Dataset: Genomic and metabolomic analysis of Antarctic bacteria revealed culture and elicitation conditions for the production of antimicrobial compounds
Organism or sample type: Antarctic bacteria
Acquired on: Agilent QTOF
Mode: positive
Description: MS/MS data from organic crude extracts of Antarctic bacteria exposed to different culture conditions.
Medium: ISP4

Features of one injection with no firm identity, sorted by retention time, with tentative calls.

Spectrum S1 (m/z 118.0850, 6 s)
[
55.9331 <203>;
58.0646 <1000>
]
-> Composition C5H12NO2+; not identified further. Estimated probability 0.98.
Peak assignments: 58.0646 C3H8N+ (C2H4O2 lost)

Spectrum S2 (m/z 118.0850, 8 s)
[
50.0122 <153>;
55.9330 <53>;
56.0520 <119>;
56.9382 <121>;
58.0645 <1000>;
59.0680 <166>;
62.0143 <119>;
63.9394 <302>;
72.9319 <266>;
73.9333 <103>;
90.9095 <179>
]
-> Composition C5H12NO2+; not identified further. A better scan would help confirm this. Much of the strong signal is not assigned to this ion.

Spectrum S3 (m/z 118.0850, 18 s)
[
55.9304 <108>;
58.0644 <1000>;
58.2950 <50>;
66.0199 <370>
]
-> Ion formula probably C5H12NO2+. Estimated probability 0.89.
Peak assignments: 58.0644 C3H8N+ (C2H4O2 lost)

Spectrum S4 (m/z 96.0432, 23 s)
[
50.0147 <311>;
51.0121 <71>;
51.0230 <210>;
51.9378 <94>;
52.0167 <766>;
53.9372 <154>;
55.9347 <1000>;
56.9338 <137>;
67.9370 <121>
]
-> Ion formula probably C5H6NO+. Much of the strong signal is not assigned to this ion.

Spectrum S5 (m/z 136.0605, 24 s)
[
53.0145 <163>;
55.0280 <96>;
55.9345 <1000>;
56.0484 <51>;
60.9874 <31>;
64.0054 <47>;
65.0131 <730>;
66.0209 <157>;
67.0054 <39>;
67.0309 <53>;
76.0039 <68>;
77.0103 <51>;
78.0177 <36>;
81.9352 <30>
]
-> Ion formula probably C5H6N5+. Estimated probability 0.83.
Peak assignments: 65.0131 C3HN2+ (C2H5N3 lost) | 55.0280 C2H3N2+ (C3H3N3 lost) | 53.0145 C2HN2+ (C3H5N3 lost)

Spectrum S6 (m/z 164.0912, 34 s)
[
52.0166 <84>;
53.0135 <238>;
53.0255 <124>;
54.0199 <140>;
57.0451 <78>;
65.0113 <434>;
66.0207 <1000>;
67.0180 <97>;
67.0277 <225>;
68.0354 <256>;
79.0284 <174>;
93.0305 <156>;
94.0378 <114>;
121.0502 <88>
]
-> [M+H]+ of C7H9N5, probably 6-dimethylaminopurine, CN(C)c1ncnc2nc[nH]c12. Estimated probability 0.85.
Peak assignments: 121.0502 C5H5N4+ (C2H5N lost) | 79.0284 C4H3N2+ (C3H7N3 lost) | 67.0277 C3H3N2+ (C4H7N3 lost) | 57.0451 C2H5N2+ | 53.0135 C2HN2+ | 52.0166 C3H2N+
Structure candidates for C7H9N5 [M+H]+, most likely first: 6-dimethylaminopurine, CN(C)c1ncnc2nc[nH]c12 0.85 | other 0.15

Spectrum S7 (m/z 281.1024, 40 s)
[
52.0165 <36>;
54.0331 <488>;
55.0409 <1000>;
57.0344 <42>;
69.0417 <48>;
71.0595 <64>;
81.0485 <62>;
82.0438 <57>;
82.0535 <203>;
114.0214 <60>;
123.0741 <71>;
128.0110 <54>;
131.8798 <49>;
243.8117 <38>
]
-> Candidate ion formulas, none certain: C15H13N4O2+ 0.62. If right, neutral C15H12N4O2, [M+H]+. If C15H13N4O2+: assigned ions: 71.0595 C3H7N2+, 57.0344 C3H5O+, 54.0331 C3H4N+. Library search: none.

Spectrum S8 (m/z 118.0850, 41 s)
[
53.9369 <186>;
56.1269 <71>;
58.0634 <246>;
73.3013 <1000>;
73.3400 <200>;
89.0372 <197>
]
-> Composition C5H12NO2+; not identified further. A better scan would help confirm this. Much of the strong signal is not assigned to this ion.

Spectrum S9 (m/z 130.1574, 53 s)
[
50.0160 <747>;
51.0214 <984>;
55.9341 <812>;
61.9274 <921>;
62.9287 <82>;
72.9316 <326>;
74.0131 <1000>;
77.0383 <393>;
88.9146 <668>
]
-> Composition C8H20N+; not identified further. A better scan would help confirm this. Much of the strong signal is not assigned to this ion.

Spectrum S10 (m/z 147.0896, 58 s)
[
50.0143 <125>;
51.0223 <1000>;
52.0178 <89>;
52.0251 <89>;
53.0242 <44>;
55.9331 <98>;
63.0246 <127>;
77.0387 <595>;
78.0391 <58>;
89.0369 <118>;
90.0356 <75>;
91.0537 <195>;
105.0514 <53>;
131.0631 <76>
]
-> [M+H]+ of C9H10N2, probably Dimethylbenzimidazole, Cc1cc2nc[nH]c2cc1C. Estimated probability 0.72.
Peak assignments: 91.0537 C7H7+ (C2H4N2 lost) | 89.0369 C7H5+ (C2H6N2 lost) | 77.0387 C6H5+ phenyl | 52.0178 C3H2N+ (C6H9N lost) | 51.0223 C4H3+ (C5H8N2 lost)
Structure candidates for C9H10N2 [M+H]+, most likely first: Dimethylbenzimidazole, Cc1cc2nc[nH]c2cc1C 0.72 | other 0.28

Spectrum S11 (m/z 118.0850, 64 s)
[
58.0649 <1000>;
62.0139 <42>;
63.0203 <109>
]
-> Ion formula probably C5H12NO2+. Estimated probability 0.84.
Peak assignments: 58.0649 C3H8N+ (C2H4O2 lost)

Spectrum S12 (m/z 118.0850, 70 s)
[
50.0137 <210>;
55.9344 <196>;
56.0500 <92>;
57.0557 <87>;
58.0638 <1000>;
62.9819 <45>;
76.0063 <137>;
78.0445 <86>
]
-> Ion formula probably C5H12NO2+. Estimated probability 0.89.
Peak assignments: 58.0638 C3H8N+ (C2H4O2 lost) | 56.0500 C3H6N+ (C2H6O2 lost)

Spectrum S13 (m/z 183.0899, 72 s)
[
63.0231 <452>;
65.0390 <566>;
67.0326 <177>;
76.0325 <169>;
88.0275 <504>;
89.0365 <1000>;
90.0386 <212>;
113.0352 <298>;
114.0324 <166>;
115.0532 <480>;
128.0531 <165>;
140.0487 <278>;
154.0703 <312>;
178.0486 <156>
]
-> Composition C12H11N2+; not identified further. A better scan would help confirm this. Much of the strong signal is not assigned to this ion.

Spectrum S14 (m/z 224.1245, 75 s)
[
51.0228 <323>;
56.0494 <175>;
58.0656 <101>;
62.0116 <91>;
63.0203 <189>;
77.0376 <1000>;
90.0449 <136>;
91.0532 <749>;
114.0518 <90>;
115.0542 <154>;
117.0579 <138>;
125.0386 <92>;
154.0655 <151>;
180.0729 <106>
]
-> Small ions: 58.0656 C3H8N+, 56.0494 C3H6N+. No confident formula. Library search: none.

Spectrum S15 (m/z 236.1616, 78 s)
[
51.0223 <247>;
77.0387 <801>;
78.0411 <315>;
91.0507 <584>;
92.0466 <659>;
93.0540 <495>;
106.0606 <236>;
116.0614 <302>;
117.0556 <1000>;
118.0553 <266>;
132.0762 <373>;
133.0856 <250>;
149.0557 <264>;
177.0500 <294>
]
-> Ion formula probably C14H22NO2+. Much of the strong signal is not assigned to this ion.

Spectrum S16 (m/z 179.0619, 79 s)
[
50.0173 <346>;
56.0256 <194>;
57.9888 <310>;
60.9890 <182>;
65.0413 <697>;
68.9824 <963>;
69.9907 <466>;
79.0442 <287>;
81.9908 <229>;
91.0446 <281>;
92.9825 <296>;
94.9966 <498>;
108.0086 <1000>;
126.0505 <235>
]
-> Composition C9H11N2S+; not identified further. A better scan would help confirm this. Much of the strong signal is not assigned to this ion.

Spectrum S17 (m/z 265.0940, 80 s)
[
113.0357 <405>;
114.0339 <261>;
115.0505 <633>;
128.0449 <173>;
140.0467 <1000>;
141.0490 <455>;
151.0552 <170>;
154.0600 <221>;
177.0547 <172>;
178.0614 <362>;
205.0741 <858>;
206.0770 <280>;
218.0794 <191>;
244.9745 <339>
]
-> Ion formula probably C16H13N2O2+. A better scan would help confirm this. Much of the strong signal is not assigned to this ion.

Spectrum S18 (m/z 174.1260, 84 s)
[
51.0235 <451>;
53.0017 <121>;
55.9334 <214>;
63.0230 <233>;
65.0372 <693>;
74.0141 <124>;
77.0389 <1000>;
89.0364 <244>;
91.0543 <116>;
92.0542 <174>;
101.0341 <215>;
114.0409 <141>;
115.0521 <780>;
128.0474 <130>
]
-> Composition C12H16N+; not identified further. A better scan would help confirm this. Estimated probability 0.92.
Peak assignments: 91.0543 C7H7+ (C5H9N lost) | 77.0389 C6H5+ (C6H11N lost) | 65.0372 C5H5+ | 63.0230 C5H3+ | 51.0235 C4H3+

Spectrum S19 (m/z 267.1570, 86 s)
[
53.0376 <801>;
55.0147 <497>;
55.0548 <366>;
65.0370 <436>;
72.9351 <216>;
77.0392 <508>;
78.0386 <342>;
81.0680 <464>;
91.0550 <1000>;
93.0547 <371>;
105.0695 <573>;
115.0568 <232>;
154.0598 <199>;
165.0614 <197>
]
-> Ion formula probably C15H23O4+. Estimated probability 0.59.
Peak assignments: 105.0695 C8H9+ | 93.0547 C3H9O3+ | 91.0550 C7H7+ | 81.0680 C6H9+ | 77.0392 C6H5+ | 65.0370 C5H5+ | 55.0548 C4H7+ | 53.0376 C4H5+

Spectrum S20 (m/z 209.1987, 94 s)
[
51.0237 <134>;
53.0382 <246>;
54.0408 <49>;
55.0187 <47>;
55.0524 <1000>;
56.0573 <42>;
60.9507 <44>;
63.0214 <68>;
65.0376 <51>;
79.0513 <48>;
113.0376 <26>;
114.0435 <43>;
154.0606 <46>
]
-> Composition C13H25N2+; not identified further. A better scan would help confirm this. Much of the strong signal is not assigned to this ion.

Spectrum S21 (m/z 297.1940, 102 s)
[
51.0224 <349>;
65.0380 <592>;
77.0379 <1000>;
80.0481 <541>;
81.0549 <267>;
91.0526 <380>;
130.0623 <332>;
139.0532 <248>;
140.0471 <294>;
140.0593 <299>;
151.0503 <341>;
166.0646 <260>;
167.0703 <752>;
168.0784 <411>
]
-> C19H25N2O+; most likely C19H24N2O as [M+H]+. No structure assigned. Much of the strong signal is not assigned to this ion.

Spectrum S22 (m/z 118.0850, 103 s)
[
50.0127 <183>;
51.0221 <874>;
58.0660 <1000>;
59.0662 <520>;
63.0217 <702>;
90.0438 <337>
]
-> Ion formula probably C5H12NO2+. A better scan would help confirm this. Estimated probability 0.89.
Peak assignments: 58.0660 C3H8N+ (C2H4O2 lost) | 51.0221 C4H3+ (CH9NO2 lost)

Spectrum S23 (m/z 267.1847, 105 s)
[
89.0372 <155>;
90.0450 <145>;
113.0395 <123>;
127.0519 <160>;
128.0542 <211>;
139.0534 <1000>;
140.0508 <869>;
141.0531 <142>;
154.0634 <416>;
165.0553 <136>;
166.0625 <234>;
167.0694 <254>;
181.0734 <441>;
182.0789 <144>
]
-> Reads as calcium adduct ion (CaC14H29NO+). Estimated probability 0.55.

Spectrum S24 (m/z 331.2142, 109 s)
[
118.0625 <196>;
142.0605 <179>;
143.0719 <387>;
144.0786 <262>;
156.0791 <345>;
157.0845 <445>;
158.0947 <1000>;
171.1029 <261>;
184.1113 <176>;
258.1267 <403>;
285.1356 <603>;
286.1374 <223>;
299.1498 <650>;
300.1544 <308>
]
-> Ion formula probably C23H27N2+. A better scan would help confirm this. Much of the strong signal is not assigned to this ion.

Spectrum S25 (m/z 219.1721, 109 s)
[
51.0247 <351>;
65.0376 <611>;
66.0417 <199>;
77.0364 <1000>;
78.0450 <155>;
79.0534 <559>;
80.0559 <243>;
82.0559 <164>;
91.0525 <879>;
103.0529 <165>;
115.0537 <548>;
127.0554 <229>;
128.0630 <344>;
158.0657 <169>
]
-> Composition C15H23O+; not identified further. A better scan would help confirm this.

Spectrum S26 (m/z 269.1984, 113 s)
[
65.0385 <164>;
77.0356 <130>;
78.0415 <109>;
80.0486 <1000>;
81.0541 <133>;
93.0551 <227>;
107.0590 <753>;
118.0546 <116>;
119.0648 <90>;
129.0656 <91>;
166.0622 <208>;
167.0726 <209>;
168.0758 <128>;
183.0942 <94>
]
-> C18H25N2+; most likely C18H24N2 as [M+H]+. No structure assigned. A better scan would help confirm this. Estimated probability 0.93.
Peak assignments: 107.0590 C6H7N2+ | 80.0486 C5H6N+ | 65.0385 C5H5+
Structure candidates for C18H24N2 [M+H]+, most likely first: 6PPD, CC(C)CC(C)Nc1ccc(Nc2ccccc2)cc1 0.22 | 4-N-hexan-2-yl-1-N-phenylbenzene-1,4-diamine, CCCCC(C)Nc1ccc(Nc2ccccc2)cc1 0.11 | other 0.67

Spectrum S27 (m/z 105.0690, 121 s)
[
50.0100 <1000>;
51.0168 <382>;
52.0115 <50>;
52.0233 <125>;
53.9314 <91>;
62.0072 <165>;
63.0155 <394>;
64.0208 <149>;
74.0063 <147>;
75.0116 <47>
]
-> Composition C8H9+; not identified further. Much of the strong signal is not assigned to this ion.

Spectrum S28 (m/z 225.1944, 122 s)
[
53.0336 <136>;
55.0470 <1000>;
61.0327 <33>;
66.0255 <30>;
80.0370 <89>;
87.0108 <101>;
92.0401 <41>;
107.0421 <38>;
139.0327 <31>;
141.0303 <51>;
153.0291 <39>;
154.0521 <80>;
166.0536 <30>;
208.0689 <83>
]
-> Composition C13H25N2O+; not identified further. A better scan would help confirm this. Much of the strong signal is not assigned to this ion.

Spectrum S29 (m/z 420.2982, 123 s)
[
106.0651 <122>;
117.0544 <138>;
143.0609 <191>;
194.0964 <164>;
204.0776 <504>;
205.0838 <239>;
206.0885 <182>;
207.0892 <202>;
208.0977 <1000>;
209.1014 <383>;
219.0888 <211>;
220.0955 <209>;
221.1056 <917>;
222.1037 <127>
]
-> Ion formula probably C27H38N3O+. Estimated probability 0.54.
Peak assignments: 221.1056 C15H13N2+ | 219.0888 C15H11N2+ | 207.0892 C14H11N2+ | 194.0964 C14H12N+ | 143.0609 C9H7N2+ | 106.0651 C7H8N+
